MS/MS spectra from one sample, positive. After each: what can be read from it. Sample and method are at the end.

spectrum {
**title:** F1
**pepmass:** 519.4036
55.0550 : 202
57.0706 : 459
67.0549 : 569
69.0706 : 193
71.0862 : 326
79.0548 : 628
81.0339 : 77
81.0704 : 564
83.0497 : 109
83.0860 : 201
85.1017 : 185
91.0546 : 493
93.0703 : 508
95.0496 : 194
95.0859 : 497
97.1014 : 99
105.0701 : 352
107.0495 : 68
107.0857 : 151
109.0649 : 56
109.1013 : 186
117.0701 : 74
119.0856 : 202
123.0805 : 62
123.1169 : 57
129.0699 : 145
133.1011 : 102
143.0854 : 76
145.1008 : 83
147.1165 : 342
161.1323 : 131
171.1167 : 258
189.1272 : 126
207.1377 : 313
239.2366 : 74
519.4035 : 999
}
Best ion formula, uncertain: C32H55O5+. CE 27.5.
Peak assignments: m/z 55.0550 C4H7+ | m/z 57.0706 C4H9+ | m/z 67.0549 C5H7+ | m/z 69.0706 C5H9+ | m/z 71.0862 C5H11+ | m/z 79.0548 C6H7+ | m/z 81.0339 C5H5O+ | m/z 81.0704 C6H9+ | m/z 83.0497 C5H7O+ | m/z 83.0860 C6H11+ | m/z 85.1017 C6H13+ | m/z 91.0546 C7H7+ | m/z 93.0703 C7H9+ | m/z 95.0496 C6H7O+ | m/z 95.0859 C7H11+ | m/z 97.1014 C7H13+ | m/z 105.0701 C8H9+ | m/z 107.0495 C7H7O+ | m/z 107.0857 C8H11+ | m/z 109.0649 C7H9O+ | m/z 109.1013 C8H13+ | m/z 117.0701 C9H9+ | m/z 119.0856 C9H11+ | m/z 123.0805 C8H11O+ | m/z 123.1169 C9H15+ | m/z 129.0699 C10H9+ | m/z 133.1011 C10H13+ | m/z 143.0854 C11H11+ | m/z 145.1008 C11H13+ | m/z 147.1165 C11H15+ | m/z 161.1323 C12H17+ | m/z 171.1167 C13H15+ | m/z 189.1272 C13H17O+ | m/z 207.1377 C13H19O2+ | m/z 239.2366 C16H31O+ | m/z 519.4035 precursor

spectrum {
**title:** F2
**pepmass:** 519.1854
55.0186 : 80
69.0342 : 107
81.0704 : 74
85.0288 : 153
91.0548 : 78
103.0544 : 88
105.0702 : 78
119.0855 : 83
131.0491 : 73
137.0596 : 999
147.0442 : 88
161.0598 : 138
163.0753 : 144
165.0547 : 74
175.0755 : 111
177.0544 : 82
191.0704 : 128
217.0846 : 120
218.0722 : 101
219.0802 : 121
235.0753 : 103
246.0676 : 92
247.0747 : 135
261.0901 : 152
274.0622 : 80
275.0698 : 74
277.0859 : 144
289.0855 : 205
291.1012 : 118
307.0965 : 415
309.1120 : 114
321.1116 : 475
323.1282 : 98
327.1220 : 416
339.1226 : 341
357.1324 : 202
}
[M+H]+ of C26H30O11; a weak lead is COc1cc(C2Oc3c(OC)cc(C=CC=O)cc3C2COC2OC(CO)C(O)C(O)C2O)ccc1O or something close to it. Likely class: 2-arylbenzofuran flavonoids. CE 27.5.
Chance of each structure for C26H30O11 [M+H]+: COc1cc(C2Oc3c(OC)cc(C=CC=O)cc3C2COC2OC(CO)C(O)C(O)C2O)ccc1O 0.19 | none of these 0.81
Peak assignments: m/z 55.0186 C3H3O+ | m/z 69.0342 C4H5O+ | m/z 81.0704 C6H9+ | m/z 85.0288 C4H5O2+ | m/z 91.0548 C7H7+ | m/z 103.0544 C8H7+ | m/z 105.0702 C8H9+ | m/z 119.0855 C9H11+ | m/z 131.0491 C9H7O+ | m/z 137.0596 C8H9O2+ | m/z 147.0442 C9H7O2+ | m/z 161.0598 C10H9O2+ | m/z 163.0753 C10H11O2+ | m/z 165.0547 C9H9O3+ | m/z 175.0755 C11H11O2+ | m/z 177.0544 C10H9O3+ | m/z 191.0704 C11H11O3+ | m/z 218.0722 C16H10O+• | m/z 219.0802 C16H11O+ | m/z 235.0753 C16H11O2+ | m/z 247.0747 C17H11O2+ | m/z 275.0698 C18H11O3+ | m/z 277.0859 C18H13O3+ | m/z 291.1012 C19H15O3+ | m/z 307.0965 C19H15O4+ | m/z 309.1120 C19H17O4+ | m/z 321.1116 C20H17O4+ (loss of C6H14O7) | m/z 323.1282 C20H19O4+ (loss of C6H12O7) | m/z 327.1220 C19H19O5+ (loss of C7H12O6) | m/z 339.1226 C20H19O5+ (loss of C6H12O6) | m/z 357.1324 C20H21O6+ (loss of C6H10O5)

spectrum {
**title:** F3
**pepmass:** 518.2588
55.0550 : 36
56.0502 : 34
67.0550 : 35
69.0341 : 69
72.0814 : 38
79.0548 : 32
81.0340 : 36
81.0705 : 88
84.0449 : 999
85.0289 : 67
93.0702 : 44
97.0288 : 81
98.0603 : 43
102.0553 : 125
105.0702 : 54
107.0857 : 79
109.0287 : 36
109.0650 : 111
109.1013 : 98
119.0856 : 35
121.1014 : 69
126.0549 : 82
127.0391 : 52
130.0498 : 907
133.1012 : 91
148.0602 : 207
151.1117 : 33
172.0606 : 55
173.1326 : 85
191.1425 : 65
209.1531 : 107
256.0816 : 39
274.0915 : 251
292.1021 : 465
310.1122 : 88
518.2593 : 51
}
Best ion formula, uncertain: C24H40NO11+. The call may need more than this one scan. CE 27.5.
Peak assignments: m/z 69.0341 C4H5O+ | m/z 81.0705 C6H9+ | m/z 85.0289 C4H5O2+ | m/z 93.0702 C7H9+ | m/z 97.0288 C5H5O2+ | m/z 105.0702 C8H9+ | m/z 107.0857 C8H11+ | m/z 109.0650 C7H9O+ | m/z 109.1013 C8H13+ | m/z 121.1014 C9H13+ | m/z 127.0391 C6H7O3+ | m/z 133.1012 C10H13+ | m/z 172.0606 C7H10NO4+ | m/z 173.1326 C13H17+ | m/z 191.1425 C13H19O+ | m/z 209.1531 C13H21O2+ | m/z 274.0915 C11H16NO7+ | m/z 292.1021 C11H18NO8+ | m/z 518.2593 precursor

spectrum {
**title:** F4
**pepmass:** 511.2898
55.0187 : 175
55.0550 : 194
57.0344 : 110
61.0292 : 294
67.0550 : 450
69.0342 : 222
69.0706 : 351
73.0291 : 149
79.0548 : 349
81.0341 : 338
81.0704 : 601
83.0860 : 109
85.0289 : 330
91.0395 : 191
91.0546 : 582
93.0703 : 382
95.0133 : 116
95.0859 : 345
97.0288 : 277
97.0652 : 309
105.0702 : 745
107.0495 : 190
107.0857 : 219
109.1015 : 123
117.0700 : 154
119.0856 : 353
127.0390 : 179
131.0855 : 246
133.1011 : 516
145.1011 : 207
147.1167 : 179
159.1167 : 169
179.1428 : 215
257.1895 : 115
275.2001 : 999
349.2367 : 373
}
Best ion formula, uncertain: C27H43O9+. CE 27.5.
Peak assignments: m/z 55.0187 C3H3O+ | m/z 55.0550 C4H7+ | m/z 57.0344 C3H5O+ | m/z 61.0292 C2H5O2+ | m/z 67.0550 C5H7+ | m/z 69.0342 C4H5O+ | m/z 69.0706 C5H9+ | m/z 73.0291 C3H5O2+ | m/z 79.0548 C6H7+ | m/z 81.0341 C5H5O+ | m/z 81.0704 C6H9+ | m/z 83.0860 C6H11+ | m/z 85.0289 C4H5O2+ | m/z 91.0395 C3H7O3+ | m/z 91.0546 C7H7+ | m/z 93.0703 C7H9+ | m/z 95.0133 C5H3O2+ | m/z 95.0859 C7H11+ | m/z 97.0288 C5H5O2+ | m/z 97.0652 C6H9O+ | m/z 105.0702 C8H9+ | m/z 107.0495 C7H7O+ | m/z 107.0857 C8H11+ | m/z 109.1015 C8H13+ | m/z 117.0700 C9H9+ | m/z 119.0856 C9H11+ | m/z 127.0390 C6H7O3+ | m/z 131.0855 C10H11+ | m/z 133.1011 C10H13+ | m/z 145.1011 C11H13+ | m/z 147.1167 C11H15+ | m/z 159.1167 C12H15+ | m/z 179.1428 C12H19O+ | m/z 257.1895 C18H25O+ | m/z 275.2001 C18H27O2+ | m/z 349.2367 C21H33O4+ (loss of C6H10O5)

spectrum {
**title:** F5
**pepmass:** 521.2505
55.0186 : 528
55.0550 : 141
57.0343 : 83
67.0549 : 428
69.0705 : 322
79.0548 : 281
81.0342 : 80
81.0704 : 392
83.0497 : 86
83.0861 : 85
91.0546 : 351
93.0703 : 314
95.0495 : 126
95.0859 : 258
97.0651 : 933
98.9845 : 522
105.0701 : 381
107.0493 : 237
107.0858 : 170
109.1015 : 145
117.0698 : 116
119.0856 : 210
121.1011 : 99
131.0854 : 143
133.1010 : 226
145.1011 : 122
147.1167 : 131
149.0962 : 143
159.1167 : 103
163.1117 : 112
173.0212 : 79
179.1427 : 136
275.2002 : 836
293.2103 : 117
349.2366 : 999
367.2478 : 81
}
Best ion formula, uncertain: C24H42O10P+. CE 27.5.
Peak assignments: m/z 55.0186 C3H3O+ | m/z 55.0550 C4H7+ | m/z 57.0343 C3H5O+ | m/z 67.0549 C5H7+ | m/z 69.0705 C5H9+ | m/z 79.0548 C6H7+ | m/z 81.0342 C5H5O+ | m/z 81.0704 C6H9+ | m/z 83.0497 C5H7O+ | m/z 83.0861 C6H11+ | m/z 91.0546 C7H7+ | m/z 93.0703 C7H9+ | m/z 95.0495 C6H7O+ | m/z 95.0859 C7H11+ | m/z 97.0651 C6H9O+ | m/z 98.9845 H4O4P+ | m/z 105.0701 C8H9+ | m/z 107.0493 C7H7O+ | m/z 107.0858 C8H11+ | m/z 109.1015 C8H13+ | m/z 117.0698 C9H9+ | m/z 119.0856 C9H11+ | m/z 121.1011 C9H13+ | m/z 131.0854 C10H11+ | m/z 133.1010 C10H13+ | m/z 145.1011 C11H13+ | m/z 147.1167 C11H15+ | m/z 149.0962 C10H13O+ | m/z 159.1167 C12H15+ | m/z 163.1117 C11H15O+ | m/z 173.0212 C3H10O6P+ | m/z 179.1427 C12H19O+ | m/z 275.2002 C18H27O2+ | m/z 349.2366 C21H33O4+ (loss of C3H9O6P) | m/z 367.2478 C21H35O5+ (loss of C3H7O5P)

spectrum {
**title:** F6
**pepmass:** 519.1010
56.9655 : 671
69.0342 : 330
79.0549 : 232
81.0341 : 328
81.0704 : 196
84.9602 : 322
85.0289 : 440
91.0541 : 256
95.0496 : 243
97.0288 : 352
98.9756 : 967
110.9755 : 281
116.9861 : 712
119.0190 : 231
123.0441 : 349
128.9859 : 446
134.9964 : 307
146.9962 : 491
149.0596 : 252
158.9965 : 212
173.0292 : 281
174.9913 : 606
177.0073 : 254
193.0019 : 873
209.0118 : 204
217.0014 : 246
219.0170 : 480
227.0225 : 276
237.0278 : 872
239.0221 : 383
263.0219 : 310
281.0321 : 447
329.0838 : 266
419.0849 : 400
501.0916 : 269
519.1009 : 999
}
Mass differences fit H2O to 501.0916. Fragments with one fitting formula: 123.0441 C7H7O2+, 97.0288 C5H5O2+, 95.0496 C6H7O+, 91.0541 C7H7+, 85.0289 C4H5O2+, 81.0704 C6H9+. Often a marker: 91.0541 (benzyl or tropylium); isomers are possible. CE 27.5.

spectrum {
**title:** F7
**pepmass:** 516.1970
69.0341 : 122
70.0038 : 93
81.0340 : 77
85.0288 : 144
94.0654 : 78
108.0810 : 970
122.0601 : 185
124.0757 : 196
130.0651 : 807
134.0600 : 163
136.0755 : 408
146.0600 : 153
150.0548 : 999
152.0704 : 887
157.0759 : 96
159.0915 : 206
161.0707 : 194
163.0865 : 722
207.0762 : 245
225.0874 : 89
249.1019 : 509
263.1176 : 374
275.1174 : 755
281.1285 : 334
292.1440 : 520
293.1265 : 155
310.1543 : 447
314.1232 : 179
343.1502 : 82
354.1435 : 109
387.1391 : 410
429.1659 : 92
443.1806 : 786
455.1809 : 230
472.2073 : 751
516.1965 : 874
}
Likely formula C25H29N3O9 ([M+H]+, ion C25H30N3O9+). CE 27.5.
Chance of each structure for C25H29N3O9 [M+H]+: Cc1ncc(COC2OC(CO)C(O)C(O)C2O)c(C2NC(C(=O)O)Cc3c2[nH]c2ccccc32)c1O (in silico) 0.21 | none of these 0.79
Peak assignments: m/z 69.0341 C4H5O+ | m/z 81.0340 C5H5O+ | m/z 85.0288 C4H5O2+ | m/z 94.0654 C6H8N+ | m/z 108.0810 C7H10N+ | m/z 122.0601 C7H8NO+ | m/z 124.0757 C7H10NO+ | m/z 130.0651 C9H8N+ | m/z 134.0600 C8H8NO+ | m/z 136.0755 C8H10NO+ | m/z 146.0600 C9H8NO+ | m/z 150.0548 C8H8NO2+ | m/z 152.0704 C8H10NO2+ | m/z 157.0759 C10H9N2+ | m/z 159.0915 C10H11N2+ | m/z 161.0707 C9H9N2O+ | m/z 163.0865 C9H11N2O+ | m/z 207.0762 C10H11N2O3+ | m/z 225.0874 C10H13N2O4+ | m/z 249.1019 C16H13N2O+ | m/z 263.1176 C17H15N2O+ | m/z 275.1174 C18H15N2O+ | m/z 281.1285 C17H17N2O2+ | m/z 292.1440 C18H18N3O+ | m/z 293.1265 C15H19NO5+• | m/z 310.1543 C18H20N3O2+ | m/z 314.1232 C14H20NO7+ | m/z 343.1502 C15H23N2O7+ (loss of C10H7NO2) | m/z 354.1435 C16H22N2O7+• | m/z 387.1391 C16H23N2O9+ (loss of C9H7N) | m/z 429.1659 C22H25N2O7+ (loss of C3H5NO2) | m/z 443.1806 C23H27N2O7+ (loss of C2H3NO2) | m/z 455.1809 C24H27N2O7+ (loss of CH3NO2) | m/z 472.2073 C24H30N3O7+ (loss of CO2) | m/z 516.1965 precursor

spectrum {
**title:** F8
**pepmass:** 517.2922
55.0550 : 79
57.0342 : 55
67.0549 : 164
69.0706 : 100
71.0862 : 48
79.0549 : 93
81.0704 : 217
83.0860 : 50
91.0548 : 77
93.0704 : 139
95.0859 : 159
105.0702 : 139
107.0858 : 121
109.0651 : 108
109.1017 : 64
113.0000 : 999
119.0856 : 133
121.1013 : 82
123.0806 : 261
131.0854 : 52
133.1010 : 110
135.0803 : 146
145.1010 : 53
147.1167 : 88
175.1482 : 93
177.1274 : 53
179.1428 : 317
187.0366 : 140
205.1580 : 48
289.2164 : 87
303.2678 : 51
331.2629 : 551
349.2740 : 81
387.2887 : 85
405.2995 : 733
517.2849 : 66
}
Best ion formula, uncertain: C26H46O8P+. CE 27.5.
Peak assignments: m/z 55.0550 C4H7+ | m/z 57.0342 C3H5O+ | m/z 67.0549 C5H7+ | m/z 69.0706 C5H9+ | m/z 71.0862 C5H11+ | m/z 79.0549 C6H7+ | m/z 81.0704 C6H9+ | m/z 83.0860 C6H11+ | m/z 91.0548 C7H7+ | m/z 93.0704 C7H9+ | m/z 95.0859 C7H11+ | m/z 105.0702 C8H9+ | m/z 107.0858 C8H11+ | m/z 109.0651 C7H9O+ | m/z 109.1017 C8H13+ | m/z 113.0000 CH6O4P+ | m/z 119.0856 C9H11+ | m/z 121.1013 C9H13+ | m/z 123.0806 C8H11O+ | m/z 131.0854 C10H11+ | m/z 133.1010 C10H13+ | m/z 135.0803 C9H11O+ | m/z 145.1010 C11H13+ | m/z 147.1167 C11H15+ | m/z 175.1482 C13H19+ | m/z 177.1274 C12H17O+ | m/z 179.1428 C12H19O+ | m/z 187.0366 C4H12O6P+ | m/z 205.1580 C14H21O+ | m/z 289.2164 C19H29O2+ | m/z 303.2678 C21H35O+ | m/z 331.2629 C22H35O2+ (loss of C4H11O6P) | m/z 349.2740 C22H37O3+ (loss of C4H9O5P) | m/z 387.2887 C25H39O3+ (loss of CH7O5P) | m/z 405.2995 C25H41O4+ (loss of CH5O4P)

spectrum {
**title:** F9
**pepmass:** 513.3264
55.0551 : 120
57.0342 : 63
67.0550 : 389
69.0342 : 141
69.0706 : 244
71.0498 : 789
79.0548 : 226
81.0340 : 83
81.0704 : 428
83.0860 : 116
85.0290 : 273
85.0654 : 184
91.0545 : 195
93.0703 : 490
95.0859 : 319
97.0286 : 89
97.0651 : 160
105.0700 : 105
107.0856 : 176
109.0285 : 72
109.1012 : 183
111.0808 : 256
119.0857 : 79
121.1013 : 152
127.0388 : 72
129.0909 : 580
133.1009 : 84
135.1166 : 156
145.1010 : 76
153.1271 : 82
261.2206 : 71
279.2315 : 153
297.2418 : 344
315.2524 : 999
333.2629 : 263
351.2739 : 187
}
Mass differences fit C6H10O5 to 351.2739, C6H12O6 to 333.2629. Fragments with one fitting formula: 153.1271 C10H17O+, 145.1010 C11H13+, 135.1166 C10H15+, 133.1009 C10H13+, 129.0909 C7H13O2+, 127.0388 C6H7O3+, 121.1013 C9H13+, 119.0857 C9H11+, 111.0808 C7H11O+, 109.1012 C8H13+, 109.0285 C6H5O2+, 107.0856 C8H11+, 105.0700 C8H9+, 97.0651 C6H9O+, 97.0286 C5H5O2+, 95.0859 C7H11+, 93.0703 C7H9+, 91.0545 C7H7+, 85.0654 C5H9O+, 85.0290 C4H5O2+, 83.0860 C6H11+, 81.0704 C6H9+, 81.0340 C5H5O+. Often a marker: 91.0545 (benzyl or tropylium); isomers are possible. CE 27.5.

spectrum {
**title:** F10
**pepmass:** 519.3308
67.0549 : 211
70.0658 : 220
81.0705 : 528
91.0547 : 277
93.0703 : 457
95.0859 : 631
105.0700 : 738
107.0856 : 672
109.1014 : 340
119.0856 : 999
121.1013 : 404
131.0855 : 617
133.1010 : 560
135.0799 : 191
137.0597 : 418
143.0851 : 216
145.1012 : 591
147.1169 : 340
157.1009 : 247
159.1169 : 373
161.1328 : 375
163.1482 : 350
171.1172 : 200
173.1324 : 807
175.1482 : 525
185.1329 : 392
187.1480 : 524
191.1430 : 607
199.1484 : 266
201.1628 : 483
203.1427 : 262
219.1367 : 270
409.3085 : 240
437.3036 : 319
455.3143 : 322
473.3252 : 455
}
Mass differences fit CH2O2 to 473.3252. Fragments with one fitting formula: 173.1324 C13H17+, 171.1172 C13H15+, 163.1482 C12H19+, 161.1328 C12H17+, 159.1169 C12H15+, 157.1009 C12H13+, 147.1169 C11H15+, 145.1012 C11H13+, 143.0851 C11H11+, 133.1010 C10H13+, 131.0855 C10H11+, 121.1013 C9H13+, 119.0856 C9H11+, 109.1014 C8H13+, 107.0856 C8H11+, 105.0700 C8H9+, 95.0859 C7H11+, 93.0703 C7H9+, 91.0547 C7H7+. Often a marker: 91.0547 (benzyl or tropylium); isomers are possible. CE 27.5.

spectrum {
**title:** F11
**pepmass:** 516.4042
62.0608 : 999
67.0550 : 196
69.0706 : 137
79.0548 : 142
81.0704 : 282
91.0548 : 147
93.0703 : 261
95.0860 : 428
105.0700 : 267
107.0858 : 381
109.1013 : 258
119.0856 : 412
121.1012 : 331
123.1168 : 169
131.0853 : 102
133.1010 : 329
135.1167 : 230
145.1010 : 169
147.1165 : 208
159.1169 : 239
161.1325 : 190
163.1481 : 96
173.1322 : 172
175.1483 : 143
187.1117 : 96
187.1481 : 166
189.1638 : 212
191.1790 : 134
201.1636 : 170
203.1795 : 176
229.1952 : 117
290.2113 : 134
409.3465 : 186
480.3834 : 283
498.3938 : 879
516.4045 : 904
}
Likely formula C32H53NO4 ([M+H]+, ion C32H54NO4+). Likely class: Prenol lipids. CE 27.5.
Peak assignments: m/z 62.0608 C2H8NO+ | m/z 67.0550 C5H7+ | m/z 69.0706 C5H9+ | m/z 79.0548 C6H7+ | m/z 81.0704 C6H9+ | m/z 91.0548 C7H7+ | m/z 93.0703 C7H9+ | m/z 95.0860 C7H11+ | m/z 105.0700 C8H9+ | m/z 107.0858 C8H11+ | m/z 109.1013 C8H13+ | m/z 119.0856 C9H11+ | m/z 121.1012 C9H13+ | m/z 123.1168 C9H15+ | m/z 131.0853 C10H11+ | m/z 133.1010 C10H13+ | m/z 135.1167 C10H15+ | m/z 145.1010 C11H13+ | m/z 147.1165 C11H15+ | m/z 159.1169 C12H15+ | m/z 161.1325 C12H17+ | m/z 163.1481 C12H19+ | m/z 173.1322 C13H17+ | m/z 175.1483 C13H19+ | m/z 187.1117 C13H15O+ | m/z 187.1481 C14H19+ | m/z 189.1638 C14H21+ | m/z 191.1790 C14H23+ | m/z 201.1636 C15H21+ | m/z 203.1795 C15H23+ | m/z 229.1952 C17H25+ | m/z 290.2113 C18H28NO2+ | m/z 409.3465 C29H45O+ (loss of C3H9NO3) | m/z 480.3834 C32H50NO2+ (loss of 2 H2O) | m/z 498.3938 C32H52NO3+ (loss of H2O) | m/z 516.4045 precursor

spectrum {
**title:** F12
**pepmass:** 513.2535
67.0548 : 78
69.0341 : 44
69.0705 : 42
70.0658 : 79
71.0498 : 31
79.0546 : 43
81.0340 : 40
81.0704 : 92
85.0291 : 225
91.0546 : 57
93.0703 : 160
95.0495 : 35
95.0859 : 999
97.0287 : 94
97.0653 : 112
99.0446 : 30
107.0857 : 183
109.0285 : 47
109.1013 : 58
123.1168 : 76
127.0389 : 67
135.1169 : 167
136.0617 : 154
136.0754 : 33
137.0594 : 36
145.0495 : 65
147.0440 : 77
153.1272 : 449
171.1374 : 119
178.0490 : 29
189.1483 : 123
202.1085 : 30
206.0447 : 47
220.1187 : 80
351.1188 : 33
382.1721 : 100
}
Likely formula C22H40O13 ([M+H]+, ion C22H41O13+). CE 27.5.
Peak assignments: m/z 67.0548 C5H7+ | m/z 69.0341 C4H5O+ | m/z 69.0705 C5H9+ | m/z 79.0546 C6H7+ | m/z 81.0340 C5H5O+ | m/z 81.0704 C6H9+ | m/z 85.0291 C4H5O2+ | m/z 91.0546 C7H7+ | m/z 93.0703 C7H9+ | m/z 95.0859 C7H11+ | m/z 97.0287 C5H5O2+ | m/z 97.0653 C6H9O+ | m/z 107.0857 C8H11+ | m/z 109.0285 C6H5O2+ | m/z 109.1013 C8H13+ | m/z 123.1168 C9H15+ | m/z 127.0389 C6H7O3+ | m/z 135.1169 C10H15+ | m/z 145.0495 C6H9O4+ | m/z 147.0440 C9H7O2+ | m/z 153.1272 C10H17O+ | m/z 171.1374 C10H19O2+ | m/z 189.1483 C10H21O3+

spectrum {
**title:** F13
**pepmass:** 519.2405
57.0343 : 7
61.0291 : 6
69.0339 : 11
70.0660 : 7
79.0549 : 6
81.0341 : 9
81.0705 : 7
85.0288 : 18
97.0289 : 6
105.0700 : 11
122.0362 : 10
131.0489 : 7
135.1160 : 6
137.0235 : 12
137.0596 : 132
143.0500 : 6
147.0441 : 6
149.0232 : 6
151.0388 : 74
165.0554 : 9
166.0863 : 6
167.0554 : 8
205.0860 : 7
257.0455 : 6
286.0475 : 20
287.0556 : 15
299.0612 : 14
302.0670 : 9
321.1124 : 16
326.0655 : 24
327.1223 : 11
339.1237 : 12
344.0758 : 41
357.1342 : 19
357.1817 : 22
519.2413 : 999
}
Fragments with one fitting formula: 105.0700 C8H9+, 85.0288 C4H5O2+, 81.0705 C6H9+, 81.0341 C5H5O+, 69.0339 C4H5O+. CE 27.5.

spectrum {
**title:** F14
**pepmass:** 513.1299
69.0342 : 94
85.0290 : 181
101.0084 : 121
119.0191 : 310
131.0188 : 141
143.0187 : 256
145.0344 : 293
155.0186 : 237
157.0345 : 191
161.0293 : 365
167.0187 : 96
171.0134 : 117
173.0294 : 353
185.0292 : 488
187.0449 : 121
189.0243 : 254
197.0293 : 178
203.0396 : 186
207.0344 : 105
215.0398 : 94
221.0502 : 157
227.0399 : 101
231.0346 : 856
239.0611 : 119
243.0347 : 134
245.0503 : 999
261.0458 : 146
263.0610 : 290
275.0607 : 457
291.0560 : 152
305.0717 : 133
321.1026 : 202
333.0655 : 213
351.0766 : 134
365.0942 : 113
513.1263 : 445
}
Mass differences fit C12H20O10 to 189.0243. Fragments with one fitting formula: 85.0290 C4H5O2+. CE 27.5.

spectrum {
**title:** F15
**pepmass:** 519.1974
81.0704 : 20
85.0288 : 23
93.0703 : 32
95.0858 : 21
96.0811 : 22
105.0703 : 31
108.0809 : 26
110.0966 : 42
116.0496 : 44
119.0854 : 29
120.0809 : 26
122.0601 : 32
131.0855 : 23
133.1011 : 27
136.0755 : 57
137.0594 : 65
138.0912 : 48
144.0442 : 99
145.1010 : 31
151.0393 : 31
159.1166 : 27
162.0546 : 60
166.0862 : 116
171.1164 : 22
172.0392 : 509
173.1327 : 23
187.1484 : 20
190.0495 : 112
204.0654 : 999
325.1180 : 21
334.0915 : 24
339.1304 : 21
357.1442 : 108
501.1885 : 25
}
Formula candidates: C25H31N2O10+ (100% of fragment height). Fragments with one fitting formula: 136.0755 C8H10NO+. CE 27.5.

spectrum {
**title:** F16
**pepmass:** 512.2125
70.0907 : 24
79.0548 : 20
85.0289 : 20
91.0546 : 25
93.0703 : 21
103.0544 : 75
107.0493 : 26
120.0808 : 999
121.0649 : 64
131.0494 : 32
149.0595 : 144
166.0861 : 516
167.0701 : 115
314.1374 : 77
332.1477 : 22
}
Formula candidates: C24H34NO11+ (87% of fragment height). The first would be C24H30O11 as [M+NH4]+. Under C24H34NO11+: peaks explained: 167.0701 C9H11O3+, 166.0861 C9H12NO2+, 149.0595 C9H9O2+, 121.0649 C8H9O+, 103.0544 C8H7+. CE 27.5.

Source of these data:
Species named by the depositors: Catalpa ovata
MS platform: Q Exactive
Dataset: Reference metabolome of Catalpa ovata, several tissues, redundant spectra removed
